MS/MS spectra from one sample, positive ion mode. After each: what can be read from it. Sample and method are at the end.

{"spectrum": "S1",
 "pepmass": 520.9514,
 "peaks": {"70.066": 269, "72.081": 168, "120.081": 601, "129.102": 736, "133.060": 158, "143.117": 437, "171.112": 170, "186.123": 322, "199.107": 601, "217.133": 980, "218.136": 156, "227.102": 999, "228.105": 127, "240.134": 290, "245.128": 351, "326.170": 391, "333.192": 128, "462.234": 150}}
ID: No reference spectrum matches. Formula: undetermined. By mass alone: 120.081 C8H10N+, 72.081 C4H10N+, 70.066 C4H8N+. Possible markers: 120.081 (phenylalanine immonium), 70.066 (proline immonium). Retention time: 238 s.

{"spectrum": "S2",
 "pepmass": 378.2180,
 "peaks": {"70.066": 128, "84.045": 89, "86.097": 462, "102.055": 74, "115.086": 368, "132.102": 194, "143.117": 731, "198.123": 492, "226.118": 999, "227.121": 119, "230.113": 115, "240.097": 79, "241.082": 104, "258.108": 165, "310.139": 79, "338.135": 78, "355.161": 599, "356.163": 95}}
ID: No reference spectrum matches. Formula: undetermined. By mass alone: 115.086 C5H11N2O+, 102.055 C4H8NO2+, 86.097 C5H12N+, 84.045 C4H6NO+. Possible markers: 86.097 (leucine or isoleucine immonium). Retention time: 240 s.

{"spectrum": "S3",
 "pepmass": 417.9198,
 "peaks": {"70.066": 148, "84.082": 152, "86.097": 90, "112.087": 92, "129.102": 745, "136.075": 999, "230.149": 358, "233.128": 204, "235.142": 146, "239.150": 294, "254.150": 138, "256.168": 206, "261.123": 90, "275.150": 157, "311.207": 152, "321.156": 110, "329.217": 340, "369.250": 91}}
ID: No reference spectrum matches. Formula: undetermined. By mass alone: 86.097 C5H12N+, 84.082 C5H10N+, 70.066 C4H8N+. Possible markers: 84.082 (lysine or pipecolate immonium). Retention time: 240 s.

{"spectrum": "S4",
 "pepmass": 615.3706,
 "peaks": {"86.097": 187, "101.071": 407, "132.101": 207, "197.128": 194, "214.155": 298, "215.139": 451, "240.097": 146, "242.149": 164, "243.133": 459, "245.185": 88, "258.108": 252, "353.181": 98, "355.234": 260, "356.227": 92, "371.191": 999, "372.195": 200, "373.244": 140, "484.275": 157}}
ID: Ion C28H51N6O9+, likely [M+H]+ of C28H50N6O9; structure open. This scan alone may not settle the call. Retention time: 241 s.
Candidates for C28H50N6O9 [M+H]+, with the chance of each: CC(C)CC(N)C(=O)NC(CCC(=O)O)C(=O)NC(CCC(N)=O)C(=O)NC(CC(C)C)C(=O)NC(CC(C)C)C(=O)O: 17%; not listed: 83%
Peak formulas, by exact mass: m/z 86.097 C5H12N+; m/z 101.071 C4H9N2O+; m/z 132.101 C6H14NO2+; m/z 197.128 C10H17N2O2+; m/z 214.155 C10H20N3O2+; m/z 215.139 C10H19N2O3+; m/z 240.097 C10H14N3O4+; m/z 242.149 C11H20N3O3+; m/z 243.133 C11H19N2O4+; m/z 245.185 C12H25N2O3+; m/z 258.108 C10H16N3O5+; m/z 371.191 C16H27N4O6+; m/z 373.244 C17H33N4O5+; m/z 484.275 C22H38N5O7+ (C6H13NO2 lost)

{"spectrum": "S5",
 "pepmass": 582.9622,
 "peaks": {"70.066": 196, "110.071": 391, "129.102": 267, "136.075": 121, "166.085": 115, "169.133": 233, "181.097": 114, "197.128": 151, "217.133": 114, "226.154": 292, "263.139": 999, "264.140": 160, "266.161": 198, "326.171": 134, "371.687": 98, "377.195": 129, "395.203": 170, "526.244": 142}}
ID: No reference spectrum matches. Formula: undetermined. By mass alone: 110.071 C5H8N3+. Possible markers: 110.071 (histidine immonium). Retention time: 243 s.

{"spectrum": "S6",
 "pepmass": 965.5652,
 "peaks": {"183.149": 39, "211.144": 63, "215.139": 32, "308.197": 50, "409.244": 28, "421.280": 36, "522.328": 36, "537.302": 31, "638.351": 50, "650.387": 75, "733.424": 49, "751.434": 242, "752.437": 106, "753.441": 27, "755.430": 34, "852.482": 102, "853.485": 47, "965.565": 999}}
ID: Ion C45H77N10O13+, likely [M+H]+ of C45H76N10O13; structure open. Retention time: 243 s.
Candidates for C45H76N10O13 [M+H]+, with the chance of each: CCC(C)C(N)C(=O)N1CCCC1C(=O)N1CCCC1C(=O)NC(CC(C)C)C(=O)NC(C(=O)NC(CCC(N)=O)C(=O)NC(C(=O)N1CCCC1C(=O)NC(C(=O)O)C(C)C)C(C)O)C(C)O: 51%; not listed: 49%
Peak formulas, by exact mass: m/z 183.149 C10H19N2O+; m/z 211.144 C11H19N2O2+; m/z 215.139 C10H19N2O3+; m/z 308.197 C16H26N3O3+; m/z 965.565 C45H77N10O13+ precursor

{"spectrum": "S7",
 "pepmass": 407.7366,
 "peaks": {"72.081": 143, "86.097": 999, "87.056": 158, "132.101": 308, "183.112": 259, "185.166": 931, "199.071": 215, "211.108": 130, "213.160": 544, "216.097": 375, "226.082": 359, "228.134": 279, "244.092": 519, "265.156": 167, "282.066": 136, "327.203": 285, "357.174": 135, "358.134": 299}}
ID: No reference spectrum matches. Formula: undetermined. By mass alone: 87.056 C3H7N2O+, 86.097 C5H12N+, 72.081 C4H10N+. Possible markers: 86.097 (leucine or isoleucine immonium). Retention time: 243 s.

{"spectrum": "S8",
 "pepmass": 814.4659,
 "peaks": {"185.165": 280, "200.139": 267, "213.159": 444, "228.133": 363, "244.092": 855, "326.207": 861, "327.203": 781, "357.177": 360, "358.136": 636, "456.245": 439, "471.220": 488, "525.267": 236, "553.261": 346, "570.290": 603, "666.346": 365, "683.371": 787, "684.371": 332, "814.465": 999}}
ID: Ion formula probably C36H64N9O12+. Retention time: 244 s.
Peak formulas, by exact mass: m/z 185.165 C10H21N2O+; m/z 200.139 C9H18N3O2+; m/z 213.159 C11H21N2O2+; m/z 228.133 C10H18N3O3+; m/z 814.465 C36H64N9O12+ precursor

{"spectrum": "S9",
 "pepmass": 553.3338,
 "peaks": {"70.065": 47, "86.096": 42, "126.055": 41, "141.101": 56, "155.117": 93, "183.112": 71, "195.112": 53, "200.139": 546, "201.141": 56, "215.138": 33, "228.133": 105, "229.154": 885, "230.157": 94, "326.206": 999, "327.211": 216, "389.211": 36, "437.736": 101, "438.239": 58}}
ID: Tentatively CCC(C)C(NC(=O)C(N)CC(N)=O)C(=O)N1CCCC1C(=O)N1CCCC1C(=O)NC(CC(C)C)C(=O)O or a related isomer (C26H44N6O7, [M+H]+). Likely class: Polypeptides. Retention time: 245 s.
Candidates for C26H44N6O7 [M+H]+, with the chance of each: CCC(C)C(NC(=O)C(N)CC(N)=O)C(=O)N1CCCC1C(=O)N1CCCC1C(=O)NC(CC(C)C)C(=O)O: 30%; CCC(C)C(NC(=O)C1CCCN1C(=O)C1CCCN1C(=O)C(NC(=O)C(N)CC(N)=O)C(C)CC)C(=O)O (in silico): 10%; not listed: 60%
Peak formulas, by exact mass: m/z 70.065 C4H8N+; m/z 86.096 C5H12N+; m/z 126.055 C6H8NO2+; m/z 141.101 C7H13N2O+; m/z 155.117 C8H15N2O+; m/z 183.112 C9H15N2O2+; m/z 195.112 C10H15N2O2+; m/z 200.139 C9H18N3O2+; m/z 229.154 C11H21N2O3+; m/z 326.206 C16H28N3O4+; m/z 438.239 C25H32N3O4+ (CH13N3O3 lost)

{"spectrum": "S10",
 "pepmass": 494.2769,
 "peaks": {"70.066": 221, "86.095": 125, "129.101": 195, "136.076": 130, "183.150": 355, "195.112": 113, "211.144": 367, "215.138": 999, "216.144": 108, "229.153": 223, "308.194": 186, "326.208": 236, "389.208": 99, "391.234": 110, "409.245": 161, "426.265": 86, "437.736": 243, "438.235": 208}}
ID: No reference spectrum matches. Formula: undetermined. By mass alone: 70.066 C4H8N+. Possible markers: 70.066 (proline immonium). Retention time: 246 s.

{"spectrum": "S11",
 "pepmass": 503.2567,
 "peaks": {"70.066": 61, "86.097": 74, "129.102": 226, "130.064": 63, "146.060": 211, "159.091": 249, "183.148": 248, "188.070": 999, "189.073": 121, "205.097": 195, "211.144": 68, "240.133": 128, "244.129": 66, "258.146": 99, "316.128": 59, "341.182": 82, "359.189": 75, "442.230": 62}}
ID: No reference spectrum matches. Formula: undetermined. By mass alone: 159.091 C10H11N2+, 86.097 C5H12N+, 70.066 C4H8N+. Possible markers: 159.091 (tryptophan immonium). Retention time: 246 s.

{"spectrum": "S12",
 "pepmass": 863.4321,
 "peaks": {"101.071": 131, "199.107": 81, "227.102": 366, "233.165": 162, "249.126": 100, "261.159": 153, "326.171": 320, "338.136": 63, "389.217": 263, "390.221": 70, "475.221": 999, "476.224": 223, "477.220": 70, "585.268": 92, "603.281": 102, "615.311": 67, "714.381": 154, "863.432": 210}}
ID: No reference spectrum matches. Formula: undetermined. By mass alone: 101.071 C4H9N2O+. Retention time: 247 s.

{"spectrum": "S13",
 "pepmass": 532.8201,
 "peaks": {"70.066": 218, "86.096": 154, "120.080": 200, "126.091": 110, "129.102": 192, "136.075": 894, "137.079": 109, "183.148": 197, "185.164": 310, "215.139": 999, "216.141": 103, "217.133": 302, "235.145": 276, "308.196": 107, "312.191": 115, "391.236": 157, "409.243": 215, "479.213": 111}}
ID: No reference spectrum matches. Formula: undetermined. By mass alone: 120.080 C8H10N+, 86.096 C5H12N+, 70.066 C4H8N+. Possible markers: 120.080 (phenylalanine immonium), 86.096 (leucine or isoleucine immonium), 70.066 (proline immonium). Retention time: 247 s.

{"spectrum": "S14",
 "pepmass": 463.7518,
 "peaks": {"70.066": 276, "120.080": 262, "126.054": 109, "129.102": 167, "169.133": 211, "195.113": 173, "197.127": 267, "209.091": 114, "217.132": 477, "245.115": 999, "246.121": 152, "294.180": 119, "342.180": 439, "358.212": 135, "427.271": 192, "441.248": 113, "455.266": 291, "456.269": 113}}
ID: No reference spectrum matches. Formula: undetermined. By mass alone: 120.080 C8H10N+. Possible markers: 120.080 (phenylalanine immonium). Retention time: 248 s.

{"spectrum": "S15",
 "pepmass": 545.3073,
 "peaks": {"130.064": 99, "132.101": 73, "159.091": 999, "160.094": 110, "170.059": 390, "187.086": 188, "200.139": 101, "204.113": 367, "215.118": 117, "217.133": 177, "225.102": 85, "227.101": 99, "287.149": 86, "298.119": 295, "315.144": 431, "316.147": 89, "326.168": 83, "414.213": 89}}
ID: Ion C27H41N6O6+, likely [M+H]+ of C27H40N6O6; structure open. Retention time: 250 s.
Candidates for C27H40N6O6 [M+H]+, with the chance of each: CC(C)CC(NC(=O)C(NC(=O)C(CCC(N)=O)NC(=O)C(N)Cc1c[nH]c2ccccc12)C(C)C)C(=O)O (in silico): 12%; CCC(C)C(NC(=O)C(NC(=O)C(CCC(N)=O)NC(=O)C(N)Cc1c[nH]c2ccccc12)C(C)C)C(=O)O (in silico): 7%; not listed: 81%
Peak formulas, by exact mass: m/z 132.101 C6H14NO2+; m/z 159.091 C10H11N2+; m/z 170.059 C11H8NO+; m/z 187.086 C11H11N2O+; m/z 200.139 C9H18N3O2+; m/z 204.113 C11H14N3O+; m/z 215.118 C13H15N2O+; m/z 217.133 C13H17N2O+; m/z 225.102 C14H13N2O+; m/z 298.119 C16H16N3O3+; m/z 315.144 C16H19N4O3+; m/z 414.213 C21H28N5O4+ (C6H13NO2 lost)

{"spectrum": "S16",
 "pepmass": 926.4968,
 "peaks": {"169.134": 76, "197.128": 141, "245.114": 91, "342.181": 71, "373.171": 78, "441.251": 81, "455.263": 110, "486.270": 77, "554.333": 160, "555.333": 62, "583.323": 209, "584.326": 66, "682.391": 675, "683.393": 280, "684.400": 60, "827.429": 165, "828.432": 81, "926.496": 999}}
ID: Ion C45H68N9O12+, likely [M+H]+ of C45H67N9O12; structure open. Retention time: 250 s.
Peak formulas, by exact mass: m/z 169.134 C9H17N2O+; m/z 197.128 C10H17N2O2+; m/z 342.181 C19H24N3O3+; m/z 827.429 C40H59N8O11+ (C5H9NO lost); m/z 926.496 C45H68N9O12+ precursor

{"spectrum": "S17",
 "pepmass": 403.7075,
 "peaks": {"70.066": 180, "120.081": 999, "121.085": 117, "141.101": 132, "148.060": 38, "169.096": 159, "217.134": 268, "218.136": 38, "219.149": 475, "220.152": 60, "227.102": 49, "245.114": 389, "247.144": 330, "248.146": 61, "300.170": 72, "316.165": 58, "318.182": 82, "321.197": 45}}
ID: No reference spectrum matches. Formula: undetermined. By mass alone: 120.081 C8H10N+, 70.066 C4H8N+. Possible markers: 120.081 (phenylalanine immonium), 70.066 (proline immonium). Retention time: 252 s.

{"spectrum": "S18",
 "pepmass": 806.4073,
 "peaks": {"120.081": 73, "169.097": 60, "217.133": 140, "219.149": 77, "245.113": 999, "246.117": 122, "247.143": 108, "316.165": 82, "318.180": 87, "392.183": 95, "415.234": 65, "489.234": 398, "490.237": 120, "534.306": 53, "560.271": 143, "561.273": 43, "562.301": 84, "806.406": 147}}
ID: Tentatively CC(NC(=O)C(NC(=O)C(N)Cc1ccccc1)C(C)C)C(=O)N1CCCC1C(=O)NC(Cc1ccccc1)C(=O)N1CCCC1C(=O)NC(CCC(=O)O)C(=O)O or a related isomer (C41H55N7O10, [M+H]+). Likely class: Carboxylic acids and derivatives. Retention time: 252 s.
Candidates for C41H55N7O10 [M+H]+, with the chance of each: CC(NC(=O)C(NC(=O)C(N)Cc1ccccc1)C(C)C)C(=O)N1CCCC1C(=O)NC(Cc1ccccc1)C(=O)N1CCCC1C(=O)NC(CCC(=O)O)C(=O)O: 60%; not listed: 40%
Peak formulas, by exact mass: m/z 120.081 C8H10N+; m/z 169.097 C8H13N2O2+; m/z 217.133 C13H17N2O+; m/z 219.149 C13H19N2O+; m/z 247.143 C14H19N2O2+; m/z 316.165 C17H22N3O3+; m/z 318.180 C17H24N3O3+; m/z 489.234 C24H33N4O7+; m/z 806.406 C41H56N7O10+ precursor

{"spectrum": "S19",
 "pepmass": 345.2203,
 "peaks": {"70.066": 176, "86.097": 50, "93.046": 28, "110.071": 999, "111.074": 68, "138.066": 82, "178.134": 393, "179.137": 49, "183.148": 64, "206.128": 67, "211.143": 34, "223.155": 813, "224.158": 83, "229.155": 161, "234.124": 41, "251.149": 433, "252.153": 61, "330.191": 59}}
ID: Likely magnesium adduct ion: MgC13H34N2O5Na+. Retention time: 253 s.

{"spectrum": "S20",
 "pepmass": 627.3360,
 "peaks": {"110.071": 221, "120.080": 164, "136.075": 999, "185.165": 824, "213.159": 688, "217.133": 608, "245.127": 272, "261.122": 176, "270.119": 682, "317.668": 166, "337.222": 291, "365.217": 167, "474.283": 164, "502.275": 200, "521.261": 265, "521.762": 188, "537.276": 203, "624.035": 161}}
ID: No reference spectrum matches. Formula: undetermined. By mass alone: 120.080 C8H10N+. Possible markers: 120.080 (phenylalanine immonium). Retention time: 253 s.

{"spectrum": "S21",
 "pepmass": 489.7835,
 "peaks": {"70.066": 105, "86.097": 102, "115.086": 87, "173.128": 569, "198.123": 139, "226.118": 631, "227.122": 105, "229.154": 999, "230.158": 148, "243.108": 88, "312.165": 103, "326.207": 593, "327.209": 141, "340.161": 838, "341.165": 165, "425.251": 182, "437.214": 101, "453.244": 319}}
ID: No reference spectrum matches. Formula: undetermined. By mass alone: 115.086 C5H11N2O+, 86.097 C5H12N+, 70.066 C4H8N+. Retention time: 253 s.

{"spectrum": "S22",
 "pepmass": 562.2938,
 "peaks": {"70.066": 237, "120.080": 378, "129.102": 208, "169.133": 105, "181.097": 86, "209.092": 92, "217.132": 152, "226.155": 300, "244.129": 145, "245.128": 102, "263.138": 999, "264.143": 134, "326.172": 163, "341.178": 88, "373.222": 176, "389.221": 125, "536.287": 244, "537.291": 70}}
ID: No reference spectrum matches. Formula: undetermined. By mass alone: 120.080 C8H10N+, 70.066 C4H8N+. Possible markers: 120.080 (phenylalanine immonium), 70.066 (proline immonium). Retention time: 253 s.

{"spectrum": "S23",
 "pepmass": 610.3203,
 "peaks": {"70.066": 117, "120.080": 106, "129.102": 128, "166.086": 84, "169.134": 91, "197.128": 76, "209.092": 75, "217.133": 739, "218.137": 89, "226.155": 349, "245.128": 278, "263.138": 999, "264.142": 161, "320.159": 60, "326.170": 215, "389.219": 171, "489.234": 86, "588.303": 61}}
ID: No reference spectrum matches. Formula: undetermined. By mass alone: 120.080 C8H10N+, 70.066 C4H8N+. Retention time: 254 s.

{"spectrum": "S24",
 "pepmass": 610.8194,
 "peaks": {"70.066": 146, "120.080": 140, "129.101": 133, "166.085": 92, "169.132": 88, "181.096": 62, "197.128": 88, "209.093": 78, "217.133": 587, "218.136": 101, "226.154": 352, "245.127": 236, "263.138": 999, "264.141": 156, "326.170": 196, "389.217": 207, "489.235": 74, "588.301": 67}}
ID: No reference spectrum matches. Formula: undetermined. By mass alone: 120.080 C8H10N+, 70.066 C4H8N+. Retention time: 255 s.

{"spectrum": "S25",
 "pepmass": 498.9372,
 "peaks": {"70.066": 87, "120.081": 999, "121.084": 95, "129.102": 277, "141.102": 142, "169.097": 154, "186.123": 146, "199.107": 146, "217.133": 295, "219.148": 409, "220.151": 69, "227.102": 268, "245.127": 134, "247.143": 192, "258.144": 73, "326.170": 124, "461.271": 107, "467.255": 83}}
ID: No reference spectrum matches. Formula: undetermined. By mass alone: 120.081 C8H10N+, 70.066 C4H8N+. Possible markers: 120.081 (phenylalanine immonium). Retention time: 255 s.

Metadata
Source given for the study: food metagenome
Mass spectrometer: maXis
Method: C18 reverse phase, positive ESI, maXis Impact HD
Extract: ethanol-water
Material: food
Data set: GFOP - Food - Plate1-26;28
Accession: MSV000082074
